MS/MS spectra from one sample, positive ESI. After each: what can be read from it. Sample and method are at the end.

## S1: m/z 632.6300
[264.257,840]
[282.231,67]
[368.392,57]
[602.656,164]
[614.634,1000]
The ion is C42H82NO2+. This scan alone may not settle the call. Some main peaks are unassigned, so the spectrum may be mixed. Eluted at 60.6 min.

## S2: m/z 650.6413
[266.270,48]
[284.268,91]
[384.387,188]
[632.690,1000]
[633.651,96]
The ion is C42H84NO3+. This scan alone may not settle the call. Eluted at 60.7 min.

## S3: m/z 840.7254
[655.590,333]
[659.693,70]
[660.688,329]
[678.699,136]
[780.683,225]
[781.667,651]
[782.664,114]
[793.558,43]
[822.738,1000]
Ion formula probably C50H98NO8+. Some main peaks are unassigned, so the spectrum may be mixed. Eluted at 60.8 min.

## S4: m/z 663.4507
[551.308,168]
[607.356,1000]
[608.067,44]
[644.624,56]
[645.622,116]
The ion is C42H64O4P+. This scan alone may not settle the call. Some main peaks are unassigned, so the spectrum may be mixed. Eluted at 60.8 min.

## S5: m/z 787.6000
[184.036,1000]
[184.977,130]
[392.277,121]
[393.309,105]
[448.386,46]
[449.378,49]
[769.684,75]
Ion formula probably C44H85NO8P+. The selected precursor is its M+1 isotope peak. Estimated probability 0.58. Eluted at 60.9 min.

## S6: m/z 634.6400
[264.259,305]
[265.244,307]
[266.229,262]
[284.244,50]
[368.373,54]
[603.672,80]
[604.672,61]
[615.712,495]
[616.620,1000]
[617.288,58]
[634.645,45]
Likely inorganic or metal-containing ion. This scan alone may not settle the call. Estimated probability 0.76. Eluted at 61.0 min.

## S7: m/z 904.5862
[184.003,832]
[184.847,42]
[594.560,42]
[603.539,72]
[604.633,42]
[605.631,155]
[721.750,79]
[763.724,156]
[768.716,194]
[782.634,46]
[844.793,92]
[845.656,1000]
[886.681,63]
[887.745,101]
Ion formula probably C47H87NO13P+. Some main peaks are unassigned, so the spectrum may be mixed. Eluted at 61.3 min.

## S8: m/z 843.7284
[184.027,1000] C8H9O3P+•
[459.233,54]
[505.227,109]
[658.726,49]
[681.789,154]
[719.652,94]
[785.568,50]
[825.699,309]
Tentatively the lipid SM 44:1;O2 (C49H99N2O6P, [M+H]+). This scan alone may not settle the call. Estimated probability 0.67. Eluted at 61.3 min.

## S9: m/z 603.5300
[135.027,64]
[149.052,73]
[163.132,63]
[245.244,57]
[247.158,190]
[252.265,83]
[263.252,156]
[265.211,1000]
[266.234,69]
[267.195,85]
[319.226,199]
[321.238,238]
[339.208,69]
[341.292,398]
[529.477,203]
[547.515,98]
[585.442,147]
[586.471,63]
The ion is C39H71O4+. This scan alone may not settle the call. Some main peaks are unassigned, so the spectrum may be mixed. Eluted at 61.3 min.

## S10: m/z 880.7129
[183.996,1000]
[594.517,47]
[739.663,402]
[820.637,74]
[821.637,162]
Ion formula probably C52H99NO7P+. This scan alone may not settle the call. Eluted at 61.4 min.

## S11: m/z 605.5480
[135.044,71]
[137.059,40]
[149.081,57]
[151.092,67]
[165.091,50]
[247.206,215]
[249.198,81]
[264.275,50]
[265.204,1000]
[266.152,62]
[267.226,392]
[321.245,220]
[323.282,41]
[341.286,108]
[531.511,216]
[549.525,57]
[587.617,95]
The ion is C39H73O4+. This scan alone may not settle the call. Eluted at 61.4 min.

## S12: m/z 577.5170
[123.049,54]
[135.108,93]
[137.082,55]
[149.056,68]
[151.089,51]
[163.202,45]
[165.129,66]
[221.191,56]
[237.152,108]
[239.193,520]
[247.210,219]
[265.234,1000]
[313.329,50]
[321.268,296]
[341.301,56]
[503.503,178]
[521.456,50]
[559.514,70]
The ion is C37H69O4+. This scan alone may not settle the call. Eluted at 61.4 min.

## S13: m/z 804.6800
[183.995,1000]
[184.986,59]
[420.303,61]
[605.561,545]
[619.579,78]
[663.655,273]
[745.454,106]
Ion formula probably C46H95NO7P+. Eluted at 61.5 min.

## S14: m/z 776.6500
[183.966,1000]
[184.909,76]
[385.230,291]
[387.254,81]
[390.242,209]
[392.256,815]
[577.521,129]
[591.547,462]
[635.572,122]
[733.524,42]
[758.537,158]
Ion formula probably C44H91NO7P+. This scan alone may not settle the call. Eluted at 61.6 min.

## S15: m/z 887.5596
[282.960,527]
[341.278,41]
[605.548,212] C39H73O4+
[627.548,1000] C45H71O+
[645.561,48] C38H77O7+
[869.787,49]
Tentatively the lipid PI 38:4 (C47H83O13P, [M+H]+). This scan alone may not settle the call. Estimated probability 0.69. Eluted at 61.7 min.

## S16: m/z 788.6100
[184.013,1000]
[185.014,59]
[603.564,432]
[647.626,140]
The ion is C44H87NO8P+. This scan alone may not settle the call. Estimated probability 0.93. Eluted at 62.0 min.

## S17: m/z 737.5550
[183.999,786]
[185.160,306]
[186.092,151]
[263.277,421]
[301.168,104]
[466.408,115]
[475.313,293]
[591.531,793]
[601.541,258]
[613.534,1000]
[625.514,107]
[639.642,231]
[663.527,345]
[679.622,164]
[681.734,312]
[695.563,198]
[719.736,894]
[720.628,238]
Ion formula probably C42H78N2O6P+. This scan alone may not settle the call. Eluted at 62.2 min.

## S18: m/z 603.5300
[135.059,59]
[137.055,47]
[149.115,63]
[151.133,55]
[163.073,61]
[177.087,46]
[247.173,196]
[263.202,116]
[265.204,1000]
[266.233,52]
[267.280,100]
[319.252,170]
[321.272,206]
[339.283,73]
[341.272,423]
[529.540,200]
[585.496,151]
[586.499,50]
The ion is C39H71O4+. This scan alone may not settle the call. Eluted at 62.4 min.

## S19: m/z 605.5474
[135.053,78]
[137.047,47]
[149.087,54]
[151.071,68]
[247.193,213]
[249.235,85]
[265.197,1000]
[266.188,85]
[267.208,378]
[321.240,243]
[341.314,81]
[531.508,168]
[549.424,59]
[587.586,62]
The ion is C39H73O4+. This scan alone may not settle the call. Eluted at 62.5 min.

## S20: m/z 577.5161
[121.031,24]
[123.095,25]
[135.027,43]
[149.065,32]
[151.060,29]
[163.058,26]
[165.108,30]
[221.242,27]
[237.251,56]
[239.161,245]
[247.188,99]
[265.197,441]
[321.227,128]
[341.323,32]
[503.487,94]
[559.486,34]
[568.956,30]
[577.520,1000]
The ion is C37H69O4+. This scan alone may not settle the call. Eluted at 62.5 min.

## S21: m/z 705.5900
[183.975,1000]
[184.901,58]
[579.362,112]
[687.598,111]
Ion formula probably C39H82N2O6P+. This scan alone may not settle the call. Eluted at 62.6 min.

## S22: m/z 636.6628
[268.299,1000] C18H38N+
[286.309,56] C18H40NO+
[368.387,367] C24H50NO+
[618.652,127] C42H84NO+
[M+H]+ of C42H85NO2; a weak lead is N-[(2S,3R)-3-hydroxyoctadecan-2-yl]tetracosanamide, CCCCCCCCCCCCCCCCCCCCCCCC(=O)NC(C)C(O)CCCCCCCCCCCCCCC or something close to it. Estimated probability 0.51. Eluted at 62.7 min.
Structure candidates for C42H85NO2 [M+H]+, most likely first: N-[(2S,3R)-3-hydroxyoctadecan-2-yl]tetracosanamide, CCCCCCCCCCCCCCCCCCCCCCCC(=O)NC(C)C(O)CCCCCCCCCCCCCCC: 0.51 | N-(1-hydroxyoctadecan-2-yl)tetracosanamide, CCCCCCCCCCCCCCCCCCCCCCCC(=O)NC(CO)CCCCCCCCCCCCCCCC: 0.05 | not listed: 0.44

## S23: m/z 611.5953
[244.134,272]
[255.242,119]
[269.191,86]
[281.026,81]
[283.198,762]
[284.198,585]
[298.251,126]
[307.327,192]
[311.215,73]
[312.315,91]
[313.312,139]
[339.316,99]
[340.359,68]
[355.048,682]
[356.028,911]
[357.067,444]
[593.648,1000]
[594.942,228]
Ion formula probably C39H79O4+. This scan alone may not settle the call. Some main peaks are unassigned, so the spectrum may be mixed. Eluted at 62.7 min.

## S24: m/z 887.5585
[282.953,489]
[341.294,40]
[605.563,245]
[627.551,1000] C38H75O6+
[869.873,56]
C45H85NaO13P+; most likely C45H85O13P as [M+Na]+. No structure assigned. Likely class: Glycerophospholipids. This scan alone may not settle the call. Estimated probability 0.90. Eluted at 62.8 min.

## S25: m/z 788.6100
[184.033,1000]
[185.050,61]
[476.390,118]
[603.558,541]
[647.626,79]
Ion formula probably C44H87NO8P+. This scan alone may not settle the call. Eluted at 63.1 min.

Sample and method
Organism: Homo sapiens
Mass spectrometer: LTQ Orbitrap Velos
Preparation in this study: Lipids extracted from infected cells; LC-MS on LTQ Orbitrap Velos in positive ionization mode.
Sample: method: lipidomics, positive ionization, LTQ Orbitrap Velos; dose: MOI 5; treatment: icSARS-CoV delta ORF6 mutant infection; material: cells; strain: 2B4; time: 60 h post-infection
Title: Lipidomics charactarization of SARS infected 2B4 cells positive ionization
Tags: proteomics
Repository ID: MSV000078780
